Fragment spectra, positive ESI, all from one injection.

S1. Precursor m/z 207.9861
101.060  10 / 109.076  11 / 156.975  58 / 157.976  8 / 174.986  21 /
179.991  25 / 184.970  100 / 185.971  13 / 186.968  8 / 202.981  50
Likely inorganic or metal-containing ion. Retention time: 0.3 min.

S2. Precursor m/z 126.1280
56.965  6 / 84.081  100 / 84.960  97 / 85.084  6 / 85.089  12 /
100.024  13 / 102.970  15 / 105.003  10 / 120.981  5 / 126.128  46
The ion is C8H16N+. Retention time: 0.3 min.

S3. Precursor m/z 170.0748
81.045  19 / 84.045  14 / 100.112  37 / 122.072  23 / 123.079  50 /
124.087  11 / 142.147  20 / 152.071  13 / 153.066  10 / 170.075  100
[M+H]+ of C7H11N3S; best candidate, uncertain: 2-methyl-5-(methylsulfanylmethyl)pyrimidin-4-amine, CSCc1cnc(C)nc1N. Retention time: 0.4 min.

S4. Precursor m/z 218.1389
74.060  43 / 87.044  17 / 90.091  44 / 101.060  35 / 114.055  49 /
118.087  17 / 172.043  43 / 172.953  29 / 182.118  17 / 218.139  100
The ion is C10H20NO4+. A better scan would help confirm this. Retention time: 0.4 min.
Peaks:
  74.060 C3H8NO+
  87.044 C4H7O2+
  90.091 C4H12NO+
  101.060 C5H9O2+
  114.055 C5H8NO2+
  118.087 C5H12NO2+
  182.118 C10H16NO2+ (2 H2O lost)
  218.139 C10H20NO4+ precursor

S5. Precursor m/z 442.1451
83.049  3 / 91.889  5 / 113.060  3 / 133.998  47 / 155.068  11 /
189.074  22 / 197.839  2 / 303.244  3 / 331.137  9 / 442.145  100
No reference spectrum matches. Ranked ion formulas (unconfirmed): C14H30NNaO11P+ 0.53. Top candidate: [M+Na]+ of C14H30NO11P. Under C14H30NNaO11P+: fragments: 331.137 C13H24NaO8+, 189.074 C6H14NaO5+, 155.068 C6H12NaO3+, 133.998 CH6NNaO3P+, 113.060 C6H9O2+, 83.049 C5H7O+. Retention time: 0.4 min.

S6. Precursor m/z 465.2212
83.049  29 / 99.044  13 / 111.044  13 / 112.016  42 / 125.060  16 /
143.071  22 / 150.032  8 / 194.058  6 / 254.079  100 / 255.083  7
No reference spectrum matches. No formula scored well. Fragments with one fitting formula: 143.071 C7H11O3+, 125.060 C7H9O2+, 111.044 C6H7O2+, 99.044 C5H7O2+, 83.049 C5H7O+. Retention time: 0.4 min.

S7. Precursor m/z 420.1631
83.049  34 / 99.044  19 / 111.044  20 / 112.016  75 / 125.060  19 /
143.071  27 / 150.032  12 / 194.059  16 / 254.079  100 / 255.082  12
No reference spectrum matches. Ranked ion formulas (unconfirmed): C19H25F3NO6+ 0.18. Fragments with one fitting formula: 143.071 C7H11O3+, 125.060 C7H9O2+, 111.044 C6H7O2+, 99.044 C5H7O2+, 83.049 C5H7O+. Retention time: 0.4 min.

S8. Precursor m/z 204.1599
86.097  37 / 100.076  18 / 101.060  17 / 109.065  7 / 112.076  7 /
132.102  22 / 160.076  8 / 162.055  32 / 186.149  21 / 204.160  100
C10H22NO3+; most likely C10H21NO3 as [M+H]+. No structure assigned. Retention time: 0.5 min.
Peaks:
  86.097 C5H12N+
  100.076 C5H10NO+
  101.060 C5H9O2+
  109.065 C7H9O+ (C3H13NO2 lost)
  112.076 C6H10NO+ (C4H12O2 lost)
  132.102 C6H14NO2+ (C4H8O lost)
  186.149 C10H20NO2+ (H2O lost)
  204.160 C10H22NO3+ precursor

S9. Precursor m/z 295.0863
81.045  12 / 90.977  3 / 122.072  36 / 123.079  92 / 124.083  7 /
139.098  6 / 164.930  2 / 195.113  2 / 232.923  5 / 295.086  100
Ion formula probably C12H15N4O3S+. Retention time: 0.6 min.
Chance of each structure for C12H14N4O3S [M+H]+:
  Cc1ncc(Cn2c(C)c(CC(=O)O)sc2=O)c(N)n1 (in silico), p=0.13
  other, p=0.87
Peaks:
  81.045 C4H5N2+
  122.072 C6H8N3+
  123.079 C6H9N3+•
  139.098 C6H11N4+
  295.086 C12H15N4O3S+ precursor

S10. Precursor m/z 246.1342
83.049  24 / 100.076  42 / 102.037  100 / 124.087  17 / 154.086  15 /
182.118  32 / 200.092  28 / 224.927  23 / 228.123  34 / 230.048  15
C11H20NO5+; most likely C11H19NO5 as [M+H]+. No structure assigned. A better scan would help confirm this. Retention time: 0.6 min.
Peaks:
  83.049 C5H7O+
  100.076 C5H10NO+
  154.086 C8H12NO2+ (C3H8O3 lost)
  182.118 C10H16NO2+ (CH2O2 + H2O lost)
  200.092 C9H14NO4+ (C2H6O lost)
  228.123 C11H18NO4+ (H2O lost)

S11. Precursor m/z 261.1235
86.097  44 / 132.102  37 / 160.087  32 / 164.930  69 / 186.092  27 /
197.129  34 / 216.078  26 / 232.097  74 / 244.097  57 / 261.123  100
C14H17N2O3+; most likely C14H16N2O3 as [M+H]+. No structure assigned. Retention time: 0.6 min.
Peaks:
  86.097 C5H12N+
  186.092 C12H12NO+ (C2H5NO2 lost)
  216.078 C13H12O3+•
  232.097 C13H14NO3+ (CH3N lost)
  244.097 C14H14NO3+ (NH3 lost)
  261.123 C14H17N2O3+ precursor

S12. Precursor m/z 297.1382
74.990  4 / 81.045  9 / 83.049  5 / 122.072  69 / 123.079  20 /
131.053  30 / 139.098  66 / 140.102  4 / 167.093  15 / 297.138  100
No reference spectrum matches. Ranked ion formulas (unconfirmed): C13H21N4O2S+ 0.44. Fragments with one fitting formula: 167.093 C7H11N4O+, 139.098 C6H11N4+, 122.072 C6H8N3+, 83.049 C5H7O+, 81.045 C4H5N2+. Retention time: 0.7 min.

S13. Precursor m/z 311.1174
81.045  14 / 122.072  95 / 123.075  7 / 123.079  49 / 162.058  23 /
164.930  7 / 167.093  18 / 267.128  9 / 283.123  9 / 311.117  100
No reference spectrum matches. Ranked ion formulas (unconfirmed): C13H19N4O3S+ 0.82. Top candidate: [M+H]+ of C13H18N4O3S. Under C13H19N4O3S+: fragment formulas: 283.123 C12H19N4O2S+, 267.128 C12H19N4OS+, 167.093 C7H11N4O+, 162.058 C6H12NO2S+, 122.072 C6H8N3+, 81.045 C4H5N2+. Retention time: 0.8 min.

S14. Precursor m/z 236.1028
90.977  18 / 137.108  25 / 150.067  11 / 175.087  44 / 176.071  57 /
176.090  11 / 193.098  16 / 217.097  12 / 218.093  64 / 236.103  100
C11H14N3O3+; most likely C11H13N3O3 as [M+H]+. No structure assigned. Class: Carboxylic acids and derivatives. A better scan would help confirm this. Retention time: 1.0 min.
Chance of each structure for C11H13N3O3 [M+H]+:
  4-[(2-oxo-1,3-dihydrobenzimidazol-5-yl)amino]butanoic acid, O=C(O)CCCNc1ccc2[nH]c(=O)[nH]c2c1, p=0.44
  other, p=0.56
Peaks:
  137.108 C8H13N2+ (C3HNO3 lost)
  150.067 C7H8N3O+ (C4H6O2 lost)
  175.087 C10H11N2O+ (CH3NO2 lost)
  176.071 C10H10NO2+ (CH4N2O lost)
  193.098 C10H13N2O2+ (HNCO lost)
  218.093 C11H12N3O2+ (H2O lost)
  236.103 C11H14N3O3+ precursor

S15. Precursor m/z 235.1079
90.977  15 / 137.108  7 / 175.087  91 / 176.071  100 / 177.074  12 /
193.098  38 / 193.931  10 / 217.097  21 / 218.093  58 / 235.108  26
C12H15N2O3+; most likely C12H14N2O3 as [M+H]+. No structure assigned. Retention time: 1.0 min.
Peaks:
  137.108 C8H13N2+ (C4H2O3 lost)
  175.087 C10H11N2O+ (C2H4O2 lost)
  176.071 C10H10NO2+ (C2H5NO lost)
  193.098 C10H13N2O2+ (C2H2O lost)
  217.097 C12H13N2O2+ (H2O lost)
  235.108 C12H15N2O3+ precursor

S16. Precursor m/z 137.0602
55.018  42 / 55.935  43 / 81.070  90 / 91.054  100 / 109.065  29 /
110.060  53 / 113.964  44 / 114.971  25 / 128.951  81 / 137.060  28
C8H9O2+; most likely C8H8O2 as [M+H]+. No structure assigned. Retention time: 1.1 min.

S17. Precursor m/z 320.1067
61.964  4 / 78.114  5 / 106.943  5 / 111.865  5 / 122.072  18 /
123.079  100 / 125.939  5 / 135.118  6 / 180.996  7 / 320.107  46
Ion formula probably C15H18N3O3S+. Retention time: 2.1 min.
Chance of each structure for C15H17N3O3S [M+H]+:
  Cc1cc(C)nc(NS(=O)(=O)c2ccc3c(c2)CCCO3)n1, p=0.12
  other, p=0.88
Peaks:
  122.072 C6H8N3+
  123.079 C6H9N3+•
  135.118 C10H15+
  180.996 C8H5O3S+
  320.107 C15H18N3O3S+ precursor

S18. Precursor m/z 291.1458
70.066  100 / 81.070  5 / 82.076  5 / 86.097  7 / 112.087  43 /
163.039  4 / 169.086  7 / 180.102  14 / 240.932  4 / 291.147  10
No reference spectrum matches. Ranked ion formulas (unconfirmed): C14H19N4O3+ 0.10. Fragments with one fitting formula: 169.086 C9H13O3+, 112.087 C5H10N3+, 86.097 C5H12N+, 70.066 C4H8N+. Retention time: 2.3 min.

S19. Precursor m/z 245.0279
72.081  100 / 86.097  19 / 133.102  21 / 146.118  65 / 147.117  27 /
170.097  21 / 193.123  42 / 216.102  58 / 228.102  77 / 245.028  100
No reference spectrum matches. No formula scored well. Retention time: 2.5 min.

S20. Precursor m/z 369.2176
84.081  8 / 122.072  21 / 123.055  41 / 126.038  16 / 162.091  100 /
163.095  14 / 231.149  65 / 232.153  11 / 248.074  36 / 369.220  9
C22H29N2O3+; most likely C22H28N2O3 as [M+H]+. No structure assigned. Retention time: 2.6 min.
Peaks:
  84.081 C5H10N+
  123.055 C6H7N2O+
  162.091 C10H12NO+
  231.149 C14H19N2O+
  369.220 C22H29N2O3+ precursor

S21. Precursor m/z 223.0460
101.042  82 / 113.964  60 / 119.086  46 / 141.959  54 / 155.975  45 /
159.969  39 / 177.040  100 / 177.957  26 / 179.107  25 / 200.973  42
The ion is C8H15O3S2+. A better scan would help confirm this. Some main peaks are unassigned, so the spectrum may be mixed. Retention time: 2.7 min.

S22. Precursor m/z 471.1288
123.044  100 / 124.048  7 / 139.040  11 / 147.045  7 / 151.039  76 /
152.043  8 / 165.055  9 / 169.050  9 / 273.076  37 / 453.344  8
Ion formula probably C24H23O10+. Retention time: 2.7 min.
Peaks:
  123.044 C7H7O2+
  139.040 C7H7O3+
  147.045 C9H7O2+
  151.039 C8H7O3+
  165.055 C9H9O3+
  169.050 C8H9O4+
  273.076 C15H13O5+

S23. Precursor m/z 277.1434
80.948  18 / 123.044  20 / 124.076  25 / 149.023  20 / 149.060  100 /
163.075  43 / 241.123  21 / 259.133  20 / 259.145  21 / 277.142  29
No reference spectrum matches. Ranked ion formulas (unconfirmed): C16H21O4+ 0.89. Under C16H21O4+: peaks explained: 259.133 C16H19O3+, 241.123 C16H17O2+, 163.075 C10H11O2+, 149.060 C9H9O2+, 149.023 C8H5O3+, 123.044 C7H7O2+. Precursor loses H2O to 259.133, 2 H2O to 241.123. Retention time: 2.8 min.

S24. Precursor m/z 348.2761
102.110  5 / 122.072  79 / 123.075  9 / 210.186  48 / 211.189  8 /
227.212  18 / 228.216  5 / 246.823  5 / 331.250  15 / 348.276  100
Ion formula probably C19H34N5O+. Retention time: 3.0 min.
Peaks:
  122.072 C6H8N3+
  210.186 C13H24NO+
  227.212 C13H27N2O+
  331.250 C19H31N4O+ (NH3 lost)
  348.276 C19H34N5O+ precursor

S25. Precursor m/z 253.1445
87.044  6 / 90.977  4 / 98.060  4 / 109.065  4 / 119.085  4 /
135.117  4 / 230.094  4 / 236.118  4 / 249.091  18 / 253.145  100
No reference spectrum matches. No formula scored well. Precursor loses NH3 to 236.118. Fragments with one fitting formula: 135.117 C10H15+, 109.065 C7H9O+, 87.044 C4H7O2+. Retention time: 3.0 min.

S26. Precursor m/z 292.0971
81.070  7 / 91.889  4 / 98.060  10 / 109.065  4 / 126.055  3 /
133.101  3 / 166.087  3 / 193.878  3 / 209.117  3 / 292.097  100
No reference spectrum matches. No formula scored well. Fragments with one fitting formula: 166.087 C9H12NO2+, 126.055 C6H8NO2+, 109.065 C7H9O+, 98.060 C5H8NO+, 81.070 C6H9+. Retention time: 3.1 min.

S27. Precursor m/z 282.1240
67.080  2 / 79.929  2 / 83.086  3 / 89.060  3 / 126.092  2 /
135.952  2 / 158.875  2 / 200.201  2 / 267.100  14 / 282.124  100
C16H16N3O2+; most likely C16H15N3O2 as [M+H]+. No structure assigned. Retention time: 3.2 min.
Chance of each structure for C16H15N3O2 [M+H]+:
  6-methoxy-N-(4-methoxyphenyl)-4-quinazolinamine, COc1ccc(Nc2ncnc3ccc(OC)cc23)cc1, p=0.20
  other, p=0.80
Peaks:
  83.086 C6H11+
  267.100 C15H13N3O2+•
  282.124 C16H16N3O2+ precursor

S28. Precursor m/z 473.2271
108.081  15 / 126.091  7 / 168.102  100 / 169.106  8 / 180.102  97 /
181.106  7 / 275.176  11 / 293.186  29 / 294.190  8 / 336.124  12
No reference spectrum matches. No formula scored well. Fragments with one fitting formula: 168.102 C9H14NO2+, 126.091 C7H12NO+, 108.081 C7H10N+. Retention time: 3.4 min.

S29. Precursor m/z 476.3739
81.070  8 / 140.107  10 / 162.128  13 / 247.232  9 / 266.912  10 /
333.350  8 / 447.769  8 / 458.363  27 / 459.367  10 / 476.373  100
Ion formula probably C29H50NO4+. Retention time: 3.6 min.

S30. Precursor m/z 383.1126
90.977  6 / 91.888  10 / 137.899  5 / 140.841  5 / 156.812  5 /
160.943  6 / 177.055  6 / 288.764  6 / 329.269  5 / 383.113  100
Ion formula probably C21H19O7+. A better scan would help confirm this. Retention time: 3.7 min.
